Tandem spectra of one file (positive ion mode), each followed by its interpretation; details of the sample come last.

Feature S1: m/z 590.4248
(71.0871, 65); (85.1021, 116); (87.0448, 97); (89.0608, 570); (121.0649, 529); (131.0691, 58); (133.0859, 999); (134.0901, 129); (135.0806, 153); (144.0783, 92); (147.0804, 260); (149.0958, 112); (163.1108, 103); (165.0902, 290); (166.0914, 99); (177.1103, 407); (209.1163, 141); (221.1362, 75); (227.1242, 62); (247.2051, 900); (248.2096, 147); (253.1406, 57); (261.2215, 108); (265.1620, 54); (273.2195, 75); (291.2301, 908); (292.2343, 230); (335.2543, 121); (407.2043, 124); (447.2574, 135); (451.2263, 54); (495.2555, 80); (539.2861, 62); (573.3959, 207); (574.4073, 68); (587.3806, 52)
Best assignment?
Losses from the precursor: NH3 to 573.3959. Fragments: 291.2301 C19H31O2+, 247.2051 C17H27O+, 121.0649 C8H9O+. Tentatively CCCCCCCCCc1ccc(OCCOCCOCCOCCOCCOCCOCCOCCO)cc1 or a related isomer (C31H56O9, [M+NH4]+). Likely class: Phenol ethers. Estimated probability 0.52. RT = 7.2 min.
Possible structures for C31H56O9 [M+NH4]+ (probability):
- CCCCCCCCCc1ccc(OCCOCCOCCOCCOCCOCCOCCOCCO)cc1 (30%)
- CCCCCCC(C)(C)c1ccc(OCCOCCOCCOCCOCCOCCOCCOCCO)cc1 (20%)
- something else (50%)

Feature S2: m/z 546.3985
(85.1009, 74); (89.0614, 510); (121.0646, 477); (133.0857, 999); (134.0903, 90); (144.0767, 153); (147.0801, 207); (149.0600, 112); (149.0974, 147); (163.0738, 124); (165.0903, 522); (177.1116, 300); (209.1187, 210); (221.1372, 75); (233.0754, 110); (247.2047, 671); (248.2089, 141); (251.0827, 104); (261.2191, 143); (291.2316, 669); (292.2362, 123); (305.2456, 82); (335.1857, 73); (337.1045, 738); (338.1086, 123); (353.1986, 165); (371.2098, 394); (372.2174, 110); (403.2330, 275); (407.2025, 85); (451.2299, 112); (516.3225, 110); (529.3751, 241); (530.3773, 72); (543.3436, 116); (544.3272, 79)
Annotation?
Losses from the precursor: NH3 to 529.3751. Likely formula C29H52O8 ([M+NH4]+, ion C29H56NO8+). Likely class: Phenol ethers. Estimated probability 0.77. RT = 7.2 min.
Possible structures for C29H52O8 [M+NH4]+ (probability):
- CCCCCCCCCc1ccc(OCCOCCOCCOCCOCCOCCOCCO)cc1 (43%)
- CC(C)CCCCCCc1ccc(OCCOCCOCCOCCOCCOCCOCCO)cc1 (7%)
- something else (50%)

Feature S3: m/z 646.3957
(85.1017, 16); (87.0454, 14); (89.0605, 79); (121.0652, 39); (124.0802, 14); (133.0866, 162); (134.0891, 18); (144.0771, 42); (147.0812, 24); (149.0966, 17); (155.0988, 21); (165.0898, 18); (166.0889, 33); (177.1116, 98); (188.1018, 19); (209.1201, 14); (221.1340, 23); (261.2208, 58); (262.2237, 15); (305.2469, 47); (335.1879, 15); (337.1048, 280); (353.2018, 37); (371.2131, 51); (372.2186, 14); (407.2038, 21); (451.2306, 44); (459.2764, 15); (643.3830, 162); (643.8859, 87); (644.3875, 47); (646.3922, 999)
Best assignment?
Fragments with one fitting formula: 89.0605 C4H9O2+, 85.1017 C6H13+. Possible markers: 89.0605 (polyethylene glycol unit). RT = 7.2 min

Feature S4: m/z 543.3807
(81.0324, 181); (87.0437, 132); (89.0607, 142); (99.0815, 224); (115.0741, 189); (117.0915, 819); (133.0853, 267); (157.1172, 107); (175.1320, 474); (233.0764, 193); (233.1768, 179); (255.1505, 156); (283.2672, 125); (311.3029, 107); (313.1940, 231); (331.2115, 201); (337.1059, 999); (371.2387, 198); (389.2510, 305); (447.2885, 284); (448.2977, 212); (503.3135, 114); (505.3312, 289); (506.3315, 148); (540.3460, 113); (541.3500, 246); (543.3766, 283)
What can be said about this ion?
Fragments with one fitting formula: 89.0607 C4H9O2+, 87.0437 C4H7O2+. RT = 7.9 min

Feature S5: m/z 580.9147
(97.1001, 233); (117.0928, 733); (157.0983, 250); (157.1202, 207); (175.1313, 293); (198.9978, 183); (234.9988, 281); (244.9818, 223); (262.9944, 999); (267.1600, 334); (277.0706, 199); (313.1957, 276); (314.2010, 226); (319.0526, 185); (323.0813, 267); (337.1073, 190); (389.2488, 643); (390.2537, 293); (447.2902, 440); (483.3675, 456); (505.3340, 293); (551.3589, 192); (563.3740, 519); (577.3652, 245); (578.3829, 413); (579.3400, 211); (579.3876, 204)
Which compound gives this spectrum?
Fragments with one fitting formula: 117.0928 C6H13O2+, 97.1001 C7H13+. RT = 8.2 min

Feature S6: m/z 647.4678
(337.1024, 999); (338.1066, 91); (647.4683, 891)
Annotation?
Tentative formulas, best first: C42H63O5+ 0.17; C35H68O8P+ 0.14. RT = 8.4 min

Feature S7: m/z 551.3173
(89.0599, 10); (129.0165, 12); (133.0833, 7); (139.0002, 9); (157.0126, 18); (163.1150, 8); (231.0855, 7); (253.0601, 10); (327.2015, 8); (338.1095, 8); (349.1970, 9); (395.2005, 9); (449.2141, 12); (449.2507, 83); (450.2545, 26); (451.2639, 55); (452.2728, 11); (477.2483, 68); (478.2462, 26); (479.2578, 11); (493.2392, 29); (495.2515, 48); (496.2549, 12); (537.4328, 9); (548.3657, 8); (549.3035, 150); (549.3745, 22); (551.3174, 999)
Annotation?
Losses from the precursor: C4H8 to 495.2515. Fragments with one fitting formula: 89.0599 C4H9O2+. RT = 8.4 min

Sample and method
Organism or sample type: Homo sapiens
Acquired on: maXis
Preparation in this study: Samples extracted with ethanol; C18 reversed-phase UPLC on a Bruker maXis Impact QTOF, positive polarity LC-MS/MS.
Method: C18 RP-UPLC maXis Impact positive mode
Material: oral cavity swab
Clinical group: healthy late preterm infant
Tags: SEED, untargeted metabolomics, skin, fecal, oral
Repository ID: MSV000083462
